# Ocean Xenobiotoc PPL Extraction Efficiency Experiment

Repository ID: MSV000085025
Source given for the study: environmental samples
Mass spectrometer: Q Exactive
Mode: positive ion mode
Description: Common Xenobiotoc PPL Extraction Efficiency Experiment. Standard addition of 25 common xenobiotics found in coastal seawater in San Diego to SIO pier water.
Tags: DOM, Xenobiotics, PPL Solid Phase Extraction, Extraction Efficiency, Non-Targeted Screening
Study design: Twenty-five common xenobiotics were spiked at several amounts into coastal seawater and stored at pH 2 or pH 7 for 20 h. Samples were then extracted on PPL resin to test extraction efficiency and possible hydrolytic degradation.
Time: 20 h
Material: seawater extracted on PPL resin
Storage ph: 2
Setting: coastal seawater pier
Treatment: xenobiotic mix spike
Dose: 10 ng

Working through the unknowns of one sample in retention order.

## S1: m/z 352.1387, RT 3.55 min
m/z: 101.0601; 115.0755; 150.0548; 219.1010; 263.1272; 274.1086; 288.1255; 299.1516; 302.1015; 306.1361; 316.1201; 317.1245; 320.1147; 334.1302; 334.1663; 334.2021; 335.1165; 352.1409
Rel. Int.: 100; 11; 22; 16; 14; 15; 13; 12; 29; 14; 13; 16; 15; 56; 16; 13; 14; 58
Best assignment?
C17H22NO7+; most likely C17H21NO7 as [M+H]+. No structure assigned.
Peaks: 101.0601 C5H9O2+; 115.0755 C6H11O2+; 150.0548 C8H8NO2+; 274.1086 C15H16NO4+ loss of C2H6O3; 334.1302 C17H20NO6+ loss of H2O; 352.1409 precursor

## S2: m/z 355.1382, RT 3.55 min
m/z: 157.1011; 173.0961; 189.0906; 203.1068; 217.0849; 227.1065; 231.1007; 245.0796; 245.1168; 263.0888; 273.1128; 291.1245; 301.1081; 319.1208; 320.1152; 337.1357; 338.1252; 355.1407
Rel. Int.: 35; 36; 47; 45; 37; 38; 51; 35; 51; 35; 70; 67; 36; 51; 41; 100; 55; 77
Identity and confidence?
C17H23O8+; most likely C17H22O8 as [M+H]+. No structure assigned.
Peaks: 157.1011 C12H13+; 173.0961 C12H13O+; 189.0906 C12H13O2+; 203.1068 C13H15O2+; 227.1065 C15H15O2+; 245.1168 C15H17O3+; 273.1128 C16H17O4+ loss of CH6O4; 301.1081 C17H17O5+ loss of 3 H2O; 355.1407 precursor

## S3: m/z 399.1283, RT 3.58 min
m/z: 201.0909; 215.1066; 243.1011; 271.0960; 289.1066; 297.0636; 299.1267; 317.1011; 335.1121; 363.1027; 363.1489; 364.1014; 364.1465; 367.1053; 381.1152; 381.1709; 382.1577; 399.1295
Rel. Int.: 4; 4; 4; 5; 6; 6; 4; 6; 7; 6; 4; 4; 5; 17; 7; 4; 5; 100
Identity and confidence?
Ion formula probably C18H23O10+. This ion alone may not settle the call.

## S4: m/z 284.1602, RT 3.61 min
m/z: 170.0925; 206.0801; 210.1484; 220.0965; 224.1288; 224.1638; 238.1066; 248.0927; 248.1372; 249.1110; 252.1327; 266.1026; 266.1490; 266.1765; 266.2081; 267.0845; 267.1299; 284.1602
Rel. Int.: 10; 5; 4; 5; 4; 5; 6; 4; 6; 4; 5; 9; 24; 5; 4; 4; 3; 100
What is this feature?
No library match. No confident formula. By mass alone: 170.0925 C7H12N3O2+.

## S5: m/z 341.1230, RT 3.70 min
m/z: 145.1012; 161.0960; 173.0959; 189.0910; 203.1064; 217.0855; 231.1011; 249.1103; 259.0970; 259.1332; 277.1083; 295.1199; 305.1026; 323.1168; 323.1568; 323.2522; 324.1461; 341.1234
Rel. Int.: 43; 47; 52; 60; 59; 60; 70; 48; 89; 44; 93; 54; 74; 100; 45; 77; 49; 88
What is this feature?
C16H21O8+; most likely C16H20O8 as [M+H]+. No structure assigned.
Peaks: 145.1012 C11H13+; 161.0960 C11H13O+; 173.0959 C12H13O+; 189.0910 C12H13O2+; 203.1064 C13H15O2+; 217.0855 C13H13O3+; 259.0970 C15H15O4+ loss of CH6O4; 277.1083 C15H17O5+ loss of CH2O2 + H2O; 305.1026 C16H17O6+ loss of 2 H2O; 341.1234 precursor

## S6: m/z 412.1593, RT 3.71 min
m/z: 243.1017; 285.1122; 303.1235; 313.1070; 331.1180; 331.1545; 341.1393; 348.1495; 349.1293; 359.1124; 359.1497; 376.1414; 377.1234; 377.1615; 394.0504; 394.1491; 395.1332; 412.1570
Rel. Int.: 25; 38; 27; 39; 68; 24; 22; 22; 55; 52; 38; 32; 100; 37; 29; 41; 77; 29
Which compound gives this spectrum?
C19H26NO9+; most likely C19H22O9 as [M+NH4]+. No structure assigned.
Peaks: 243.1017 C15H15O3+; 285.1122 C17H17O4+; 303.1235 C17H19O5+; 313.1070 C18H17O5+ loss of CH9NO4; 331.1180 C18H19O6+ loss of CH7NO3; 349.1293 C18H21O7+ loss of CH5NO2; 359.1124 C19H19O7+ loss of 2 H2O + NH3; 377.1234 C19H21O8+ loss of H2O + NH3; 412.1570 precursor

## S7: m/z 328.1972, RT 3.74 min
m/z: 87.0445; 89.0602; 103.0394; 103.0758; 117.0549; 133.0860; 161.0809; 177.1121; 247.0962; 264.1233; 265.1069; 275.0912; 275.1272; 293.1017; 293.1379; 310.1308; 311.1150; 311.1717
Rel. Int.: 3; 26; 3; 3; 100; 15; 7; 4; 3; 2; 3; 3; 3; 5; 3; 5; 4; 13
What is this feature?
[M+NH4]+ of C13H26O8; a weak lead is COC(=O)COCCOCCOCCOCCOCCO or something close to it.
Peaks: 89.0602 C4H9O2+; 117.0549 C5H9O3+; 161.0809 C7H13O4+; 177.1121 C8H17O4+; 311.1717 C13H27O8+ loss of NH3
Chance of each structure for C13H26O8 [M+NH4]+: COC(=O)COCCOCCOCCOCCOCCO 24%; not listed 76%

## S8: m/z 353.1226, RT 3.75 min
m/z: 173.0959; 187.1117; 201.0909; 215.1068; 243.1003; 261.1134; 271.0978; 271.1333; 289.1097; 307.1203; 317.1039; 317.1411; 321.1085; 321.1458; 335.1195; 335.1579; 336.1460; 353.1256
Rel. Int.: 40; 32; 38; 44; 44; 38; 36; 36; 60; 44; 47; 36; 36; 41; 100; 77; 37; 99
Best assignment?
Ion formula probably C17H21O8+.

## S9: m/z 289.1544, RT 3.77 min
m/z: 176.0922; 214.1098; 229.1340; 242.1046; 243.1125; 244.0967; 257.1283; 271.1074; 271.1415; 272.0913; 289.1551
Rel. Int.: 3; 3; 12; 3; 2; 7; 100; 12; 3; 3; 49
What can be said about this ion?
Tentatively COC(=O)c1ccc(C)cc1C1=NC(C)(C(C)C)C(=O)N1 (C16H20N2O3, [M+H]+).
Peaks: 229.1340 C14H17N2O+ loss of C2H4O2; 244.0967 C14H14NO3+ loss of C2H7N; 257.1283 C15H17N2O2+ loss of CH4O; 289.1551 precursor
Chance of each structure for C16H20N2O3 [M+H]+: COC(=O)c1ccc(C)cc1C1=NC(C)(C(C)C)C(=O)N1 60%; Imazamethabenz methyl (meta), COC(=O)c1cc(C)ccc1C1=NC(C)(C(C)C)C(=O)N1 16%; Rollipyrrole, C=CC1=C(C)C(=O)NC1(C=C1NC(=O)C(CC)=C1C)OC 6%; CCC1=C(C)C(=O)NC1=Cc1[nH]c(C)c(C(=O)OC)c1C 4%; not listed 14%

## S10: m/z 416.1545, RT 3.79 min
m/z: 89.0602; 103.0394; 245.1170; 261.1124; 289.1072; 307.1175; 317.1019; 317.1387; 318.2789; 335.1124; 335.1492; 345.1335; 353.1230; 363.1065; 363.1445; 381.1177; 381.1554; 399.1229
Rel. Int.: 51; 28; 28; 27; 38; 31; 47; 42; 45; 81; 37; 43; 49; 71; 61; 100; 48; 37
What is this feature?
C18H26NO10+; most likely C18H22O10 as [M+NH4]+. No structure assigned.
Peaks: 89.0602 C4H9O2+; 103.0394 C4H7O3+; 245.1170 C15H17O3+; 261.1124 C15H17O4+; 289.1072 C16H17O5+; 307.1175 C16H19O6+; 317.1019 C17H17O6+ loss of CH9NO4; 335.1124 C17H19O7+ loss of CH7NO3; 353.1230 C17H21O8+ loss of CH5NO2

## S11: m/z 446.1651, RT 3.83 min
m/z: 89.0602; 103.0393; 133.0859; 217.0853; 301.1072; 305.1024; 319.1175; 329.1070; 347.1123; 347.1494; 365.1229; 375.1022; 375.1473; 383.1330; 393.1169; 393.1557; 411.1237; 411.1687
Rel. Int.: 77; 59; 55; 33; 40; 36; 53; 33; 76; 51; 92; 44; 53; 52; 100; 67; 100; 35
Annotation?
Composition C19H28NO11+; not identified further.

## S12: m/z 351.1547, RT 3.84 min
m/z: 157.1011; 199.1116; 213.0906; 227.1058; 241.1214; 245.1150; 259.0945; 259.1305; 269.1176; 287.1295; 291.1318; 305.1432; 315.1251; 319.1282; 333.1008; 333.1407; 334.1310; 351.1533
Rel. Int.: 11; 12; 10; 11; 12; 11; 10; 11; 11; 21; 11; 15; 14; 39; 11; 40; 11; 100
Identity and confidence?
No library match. No confident formula. By mass alone: 157.1011 C12H13+.

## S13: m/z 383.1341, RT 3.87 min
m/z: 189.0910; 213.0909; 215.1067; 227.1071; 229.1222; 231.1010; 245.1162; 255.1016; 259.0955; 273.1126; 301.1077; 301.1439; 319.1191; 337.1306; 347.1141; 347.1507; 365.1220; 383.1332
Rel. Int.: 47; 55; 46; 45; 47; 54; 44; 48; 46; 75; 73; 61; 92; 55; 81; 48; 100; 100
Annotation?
C18H23O9+; most likely C18H22O9 as [M+H]+. No structure assigned.
Peaks: 189.0910 C12H13O2+; 213.0909 C14H13O2+; 215.1067 C14H15O2+; 227.1071 C15H15O2+; 229.1222 C15H17O2+; 255.1016 C16H15O3+; 273.1126 C16H17O4+; 301.1077 C17H17O5+ loss of CH6O4; 319.1191 C17H19O6+ loss of CH2O2 + H2O; 347.1141 C18H19O7+ loss of 2 H2O; 383.1332 precursor

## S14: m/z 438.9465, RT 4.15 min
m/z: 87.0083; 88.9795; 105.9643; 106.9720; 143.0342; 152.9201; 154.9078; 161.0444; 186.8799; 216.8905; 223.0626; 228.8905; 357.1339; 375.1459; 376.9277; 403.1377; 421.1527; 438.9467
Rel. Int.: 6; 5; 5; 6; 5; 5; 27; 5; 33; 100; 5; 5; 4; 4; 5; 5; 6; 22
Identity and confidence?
Reads as inorganic or metal-containing ion.

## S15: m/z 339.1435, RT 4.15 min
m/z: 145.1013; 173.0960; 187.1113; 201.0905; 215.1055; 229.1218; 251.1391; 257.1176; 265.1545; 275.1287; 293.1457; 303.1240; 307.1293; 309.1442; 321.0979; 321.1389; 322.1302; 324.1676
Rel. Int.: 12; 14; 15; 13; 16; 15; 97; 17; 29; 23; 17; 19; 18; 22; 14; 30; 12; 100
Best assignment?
C17H23O7+; most likely C17H22O7 as [M+H]+. No structure assigned.

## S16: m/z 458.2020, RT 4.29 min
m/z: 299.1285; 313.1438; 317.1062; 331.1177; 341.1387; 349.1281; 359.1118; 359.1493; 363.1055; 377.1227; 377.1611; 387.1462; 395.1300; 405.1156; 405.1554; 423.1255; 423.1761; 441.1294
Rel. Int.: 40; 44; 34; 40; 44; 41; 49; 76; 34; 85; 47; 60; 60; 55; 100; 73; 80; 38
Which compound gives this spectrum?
C21H32NO10+; most likely C21H28O10 as [M+NH4]+. No structure assigned.

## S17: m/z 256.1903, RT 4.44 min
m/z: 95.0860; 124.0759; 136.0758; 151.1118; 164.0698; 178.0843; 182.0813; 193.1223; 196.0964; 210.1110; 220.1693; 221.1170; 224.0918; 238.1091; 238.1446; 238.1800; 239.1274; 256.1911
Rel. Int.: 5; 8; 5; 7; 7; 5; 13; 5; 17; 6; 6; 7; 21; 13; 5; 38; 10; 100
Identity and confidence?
Ion formula probably C14H26NO3+.

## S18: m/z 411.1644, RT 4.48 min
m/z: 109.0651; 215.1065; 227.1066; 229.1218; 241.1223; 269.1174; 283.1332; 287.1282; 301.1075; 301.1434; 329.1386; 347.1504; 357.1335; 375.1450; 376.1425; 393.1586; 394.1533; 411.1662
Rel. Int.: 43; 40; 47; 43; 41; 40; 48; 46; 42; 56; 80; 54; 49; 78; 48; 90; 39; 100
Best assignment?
Composition C20H27O9+; not identified further.
Peaks: 109.0651 C7H9O+; 215.1065 C14H15O2+; 227.1066 C15H15O2+; 241.1223 C16H17O2+; 269.1174 C17H17O3+; 283.1332 C18H19O3+; 287.1282 C17H19O4+; 301.1075 C17H17O5+; 301.1434 C18H21O4+; 329.1386 C19H21O5+ loss of CH6O4; 347.1504 C19H23O6+ loss of CH2O2 + H2O; 357.1335 C20H21O6+ loss of 3 H2O; 375.1450 C20H23O7+ loss of 2 H2O; 411.1662 precursor

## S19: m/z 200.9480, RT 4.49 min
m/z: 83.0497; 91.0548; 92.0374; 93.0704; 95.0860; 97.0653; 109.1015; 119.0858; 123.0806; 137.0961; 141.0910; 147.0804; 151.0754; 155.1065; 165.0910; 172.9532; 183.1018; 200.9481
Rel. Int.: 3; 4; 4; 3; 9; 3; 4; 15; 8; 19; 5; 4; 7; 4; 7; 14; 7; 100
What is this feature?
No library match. No confident formula. Mass differences fit CO to 172.9532.

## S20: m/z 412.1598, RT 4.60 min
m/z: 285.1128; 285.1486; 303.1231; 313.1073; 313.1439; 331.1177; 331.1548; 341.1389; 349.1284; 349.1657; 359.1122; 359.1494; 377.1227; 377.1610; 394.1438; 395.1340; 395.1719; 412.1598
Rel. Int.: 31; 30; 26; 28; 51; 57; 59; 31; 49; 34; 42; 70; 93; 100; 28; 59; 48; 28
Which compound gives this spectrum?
C19H26NO9+; most likely C19H22O9 as [M+NH4]+. No structure assigned.
Peaks: 285.1128 C17H17O4+; 285.1486 C18H21O3+; 303.1231 C17H19O5+; 313.1073 C18H17O5+ loss of CH9NO4; 331.1177 C18H19O6+ loss of CH7NO3; 349.1284 C18H21O7+ loss of CH5NO2; 395.1340 C19H23O9+ loss of NH3; 412.1598 precursor

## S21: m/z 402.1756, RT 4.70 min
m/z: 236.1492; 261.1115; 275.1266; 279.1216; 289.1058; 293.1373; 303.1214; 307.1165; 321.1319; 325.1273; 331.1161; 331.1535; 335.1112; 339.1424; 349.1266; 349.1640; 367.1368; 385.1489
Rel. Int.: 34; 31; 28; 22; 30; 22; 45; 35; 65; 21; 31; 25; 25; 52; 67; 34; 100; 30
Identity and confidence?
Composition C18H28NO9+; not identified further. This scan alone may not settle the call.

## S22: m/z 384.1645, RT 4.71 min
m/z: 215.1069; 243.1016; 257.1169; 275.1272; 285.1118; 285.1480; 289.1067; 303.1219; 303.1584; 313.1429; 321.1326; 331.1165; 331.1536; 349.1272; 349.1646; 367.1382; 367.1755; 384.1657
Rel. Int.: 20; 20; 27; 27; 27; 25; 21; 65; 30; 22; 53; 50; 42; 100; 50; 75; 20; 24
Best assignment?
C18H26NO8+; most likely C18H22O8 as [M+NH4]+. No structure assigned.

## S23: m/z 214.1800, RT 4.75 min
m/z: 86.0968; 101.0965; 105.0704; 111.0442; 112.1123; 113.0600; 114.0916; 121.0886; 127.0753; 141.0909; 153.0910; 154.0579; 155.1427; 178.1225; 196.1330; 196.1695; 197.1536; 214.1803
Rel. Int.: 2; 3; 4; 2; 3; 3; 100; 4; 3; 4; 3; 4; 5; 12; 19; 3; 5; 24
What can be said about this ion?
C12H24NO2+; most likely C12H23NO2 as [M+H]+. No structure assigned.
Peaks: 114.0916 C6H12NO+; 141.0909 C8H13O2+ loss of C4H11N; 155.1427 C10H19O+ loss of C2H5NO; 197.1536 C12H21O2+ loss of NH3; 214.1803 precursor
Chance of each structure for C12H23NO2 [M+H]+: 4-amino-2,2,7,7-tetramethyloctane-3,6-dione, CC(C)(C)C(=O)CC(N)C(=O)C(C)(C)C 14%; not listed 86%

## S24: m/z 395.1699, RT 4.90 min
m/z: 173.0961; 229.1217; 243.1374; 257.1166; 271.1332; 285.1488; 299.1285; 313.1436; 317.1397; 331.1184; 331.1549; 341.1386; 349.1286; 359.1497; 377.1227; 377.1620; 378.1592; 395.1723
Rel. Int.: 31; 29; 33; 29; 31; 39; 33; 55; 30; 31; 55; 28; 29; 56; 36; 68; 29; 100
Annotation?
C20H27O8+; most likely C20H26O8 as [M+H]+. No structure assigned. Class: Prenol lipids.
Peaks: 173.0961 C12H13O+; 271.1332 C17H19O3+; 285.1488 C18H21O3+; 299.1285 C18H19O4+ loss of C2H8O4; 313.1436 C19H21O4+ loss of CH6O4; 317.1397 C18H21O5+ loss of C2H6O3; 331.1184 C18H19O6+ loss of C2H8O2; 331.1549 C19H23O5+ loss of CH2O2 + H2O; 341.1386 C20H21O5+ loss of 3 H2O; 349.1286 C18H21O7+ loss of C2H6O; 359.1497 C20H23O6+ loss of 2 H2O; 395.1723 precursor

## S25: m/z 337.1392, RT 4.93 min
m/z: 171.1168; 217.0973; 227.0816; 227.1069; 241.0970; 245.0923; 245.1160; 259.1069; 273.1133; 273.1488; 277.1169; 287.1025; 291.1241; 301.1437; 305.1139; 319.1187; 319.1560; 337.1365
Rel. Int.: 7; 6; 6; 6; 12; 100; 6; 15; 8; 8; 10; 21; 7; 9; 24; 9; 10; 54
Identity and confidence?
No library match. Ranked ion formulas (unconfirmed): C16H21N2O6+ 0.50. The first would be C16H20N2O6 as [M+H]+. Under C16H21N2O6+: peaks explained: 305.1139 C15H17N2O5+, 287.1025 C15H15N2O4+, 245.0923 C13H13N2O3+, 241.0970 C14H13N2O2+, 227.1069 C15H15O2+, 227.0816 C13H11N2O2+, 217.0973 C12H13N2O2+, 171.1168 C13H15+. Mass differences fit CH4O to 305.1139.
